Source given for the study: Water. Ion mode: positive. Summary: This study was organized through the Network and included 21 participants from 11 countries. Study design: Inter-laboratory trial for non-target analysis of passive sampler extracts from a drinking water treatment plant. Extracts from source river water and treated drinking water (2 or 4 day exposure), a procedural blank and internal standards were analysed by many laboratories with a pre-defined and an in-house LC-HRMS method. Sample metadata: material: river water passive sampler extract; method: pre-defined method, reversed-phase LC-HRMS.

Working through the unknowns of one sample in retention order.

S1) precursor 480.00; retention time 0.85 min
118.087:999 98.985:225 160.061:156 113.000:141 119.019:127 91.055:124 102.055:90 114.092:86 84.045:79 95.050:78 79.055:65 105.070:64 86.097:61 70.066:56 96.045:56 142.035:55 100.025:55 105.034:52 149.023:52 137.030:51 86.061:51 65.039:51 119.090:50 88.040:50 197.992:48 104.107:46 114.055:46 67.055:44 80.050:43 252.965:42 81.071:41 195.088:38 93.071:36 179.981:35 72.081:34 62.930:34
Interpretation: Likely inorganic or metal-containing ion. This scan alone may not settle the call. Confidence 0.78.

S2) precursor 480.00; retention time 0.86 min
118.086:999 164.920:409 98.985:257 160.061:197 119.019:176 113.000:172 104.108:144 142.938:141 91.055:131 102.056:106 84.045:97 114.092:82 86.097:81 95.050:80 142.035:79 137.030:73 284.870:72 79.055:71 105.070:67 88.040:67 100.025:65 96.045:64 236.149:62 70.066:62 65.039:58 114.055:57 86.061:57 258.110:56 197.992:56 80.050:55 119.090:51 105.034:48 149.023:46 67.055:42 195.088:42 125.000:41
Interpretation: Likely inorganic or metal-containing ion. This scan alone may not settle the call. Confidence 0.78.

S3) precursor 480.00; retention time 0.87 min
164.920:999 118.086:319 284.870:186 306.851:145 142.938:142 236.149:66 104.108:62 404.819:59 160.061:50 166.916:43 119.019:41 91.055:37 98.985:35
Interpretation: Likely inorganic or metal-containing ion. This scan alone may not settle the call. Confidence 0.78.

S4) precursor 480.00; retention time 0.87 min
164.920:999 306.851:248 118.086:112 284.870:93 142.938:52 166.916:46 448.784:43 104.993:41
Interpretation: Likely inorganic or metal-containing ion. Confidence 0.80.

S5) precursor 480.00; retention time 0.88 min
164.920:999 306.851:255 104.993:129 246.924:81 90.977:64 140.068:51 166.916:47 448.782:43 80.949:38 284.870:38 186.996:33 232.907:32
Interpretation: Likely inorganic or metal-containing ion. Confidence 0.80.

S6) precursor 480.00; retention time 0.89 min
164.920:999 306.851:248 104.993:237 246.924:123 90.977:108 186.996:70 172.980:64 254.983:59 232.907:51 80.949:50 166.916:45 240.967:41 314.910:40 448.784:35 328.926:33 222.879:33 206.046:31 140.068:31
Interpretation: Likely inorganic or metal-containing ion. Confidence 0.80.

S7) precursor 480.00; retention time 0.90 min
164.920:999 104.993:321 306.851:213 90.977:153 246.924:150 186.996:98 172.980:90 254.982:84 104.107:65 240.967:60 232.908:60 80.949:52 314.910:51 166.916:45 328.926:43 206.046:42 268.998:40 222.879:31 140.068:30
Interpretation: Likely inorganic or metal-containing ion. Confidence 0.80.

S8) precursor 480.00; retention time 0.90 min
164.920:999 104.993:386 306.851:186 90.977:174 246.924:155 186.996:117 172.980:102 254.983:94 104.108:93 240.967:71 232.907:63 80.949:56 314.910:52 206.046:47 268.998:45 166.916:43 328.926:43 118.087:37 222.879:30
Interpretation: Likely inorganic or metal-containing ion. Confidence 0.80.
